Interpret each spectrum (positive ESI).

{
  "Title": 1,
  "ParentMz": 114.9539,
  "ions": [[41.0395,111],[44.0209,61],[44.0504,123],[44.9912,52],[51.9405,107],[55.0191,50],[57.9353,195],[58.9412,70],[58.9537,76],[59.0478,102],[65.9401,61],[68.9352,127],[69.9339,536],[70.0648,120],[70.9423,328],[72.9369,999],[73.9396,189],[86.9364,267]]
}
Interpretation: Likely inorganic or metal-containing ion.

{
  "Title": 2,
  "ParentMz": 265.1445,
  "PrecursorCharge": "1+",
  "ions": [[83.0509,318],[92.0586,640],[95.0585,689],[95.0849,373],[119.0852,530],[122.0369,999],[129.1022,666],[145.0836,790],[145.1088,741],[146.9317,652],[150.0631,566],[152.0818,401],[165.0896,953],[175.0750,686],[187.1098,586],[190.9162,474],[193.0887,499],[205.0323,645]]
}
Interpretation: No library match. No confident formula. Fragments with one fitting formula: 129.1022 C6H13N2O+, 119.0852 C9H11+, 95.0849 C7H11+.

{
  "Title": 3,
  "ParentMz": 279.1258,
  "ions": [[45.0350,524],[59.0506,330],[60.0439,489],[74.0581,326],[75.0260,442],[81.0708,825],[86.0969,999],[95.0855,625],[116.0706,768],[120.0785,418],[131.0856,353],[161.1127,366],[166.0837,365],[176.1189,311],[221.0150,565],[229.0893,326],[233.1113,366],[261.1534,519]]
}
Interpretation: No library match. No confident formula. Fragments with one fitting formula: 131.0856 C10H11+, 95.0855 C7H11+, 86.0969 C5H12N+, 60.0439 C2H6NO+. Often a marker: 86.0969 (leucine or isoleucine immonium); isomers are possible.

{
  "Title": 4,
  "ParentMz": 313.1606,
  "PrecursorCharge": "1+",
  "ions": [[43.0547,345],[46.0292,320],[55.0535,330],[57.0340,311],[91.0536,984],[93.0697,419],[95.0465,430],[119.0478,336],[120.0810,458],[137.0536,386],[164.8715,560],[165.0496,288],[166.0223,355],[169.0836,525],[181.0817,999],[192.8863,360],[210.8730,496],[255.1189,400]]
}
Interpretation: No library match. No confident formula. Fragments with one fitting formula: 93.0697 C7H9+, 91.0536 C7H7+, 57.0340 C3H5O+, 55.0535 C4H7+, 43.0547 C3H7+. Often a marker: 91.0536 (benzyl or tropylium); isomers are possible.

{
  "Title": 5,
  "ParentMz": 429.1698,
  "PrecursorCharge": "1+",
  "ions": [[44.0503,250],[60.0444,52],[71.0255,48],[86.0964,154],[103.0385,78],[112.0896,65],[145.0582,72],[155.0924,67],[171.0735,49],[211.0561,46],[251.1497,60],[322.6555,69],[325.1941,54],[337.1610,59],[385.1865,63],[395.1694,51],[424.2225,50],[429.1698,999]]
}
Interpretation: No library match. No confident formula. Fragments with one fitting formula: 155.0924 C6H11N4O+, 103.0385 C4H7O3+, 86.0964 C5H12N+, 60.0444 C2H6NO+, 44.0503 C2H6N+. Often a marker: 86.0964 (leucine or isoleucine immonium); isomers are possible.

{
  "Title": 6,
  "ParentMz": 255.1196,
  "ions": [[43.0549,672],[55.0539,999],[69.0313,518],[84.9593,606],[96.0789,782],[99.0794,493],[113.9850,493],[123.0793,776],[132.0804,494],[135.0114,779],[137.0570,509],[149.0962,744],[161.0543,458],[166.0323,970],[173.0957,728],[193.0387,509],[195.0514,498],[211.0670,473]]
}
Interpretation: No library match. No confident formula. Fragments with one fitting formula: 132.0804 C9H10N+, 55.0539 C4H7+, 43.0549 C3H7+.

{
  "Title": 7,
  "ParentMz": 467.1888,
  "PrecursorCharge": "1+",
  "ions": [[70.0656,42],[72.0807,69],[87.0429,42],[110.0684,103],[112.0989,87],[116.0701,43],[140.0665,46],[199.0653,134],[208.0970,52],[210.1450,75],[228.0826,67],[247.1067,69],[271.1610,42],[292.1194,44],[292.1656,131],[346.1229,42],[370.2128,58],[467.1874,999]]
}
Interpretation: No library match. No confident formula. Fragments with one fitting formula: 116.0701 C5H10NO2+, 72.0807 C4H10N+, 70.0656 C4H8N+. Often a marker: 70.0656 (proline immonium); isomers are possible.

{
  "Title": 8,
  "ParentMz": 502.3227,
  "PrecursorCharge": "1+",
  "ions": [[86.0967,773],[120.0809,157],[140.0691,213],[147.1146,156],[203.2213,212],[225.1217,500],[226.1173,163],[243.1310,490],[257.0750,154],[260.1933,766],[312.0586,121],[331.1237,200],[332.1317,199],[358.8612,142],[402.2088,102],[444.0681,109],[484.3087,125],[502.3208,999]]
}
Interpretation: Ion formula probably C23H44N5O7+.
Peak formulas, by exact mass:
- 86.0967 = C5H12N+
- 120.0809 = C8H10N+
- 140.0691 = C5H8N4O+•
- 225.1217 = C9H15N5O2+•
- 226.1173 = C10H16N3O3+
- 243.1310 = C9H17N5O3+•
- 257.0750 = C8H11N5O5+•
- 331.1237 = C12H19N4O7+
- 332.1317 = C12H20N4O7+•
- 402.2088 = C17H30N4O7+•
- 502.3208 = C23H44N5O7+ (precursor)

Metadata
Organism or sample type: Homo sapiens
Acquired on: 6545 Q-TOF LC/MS
Title: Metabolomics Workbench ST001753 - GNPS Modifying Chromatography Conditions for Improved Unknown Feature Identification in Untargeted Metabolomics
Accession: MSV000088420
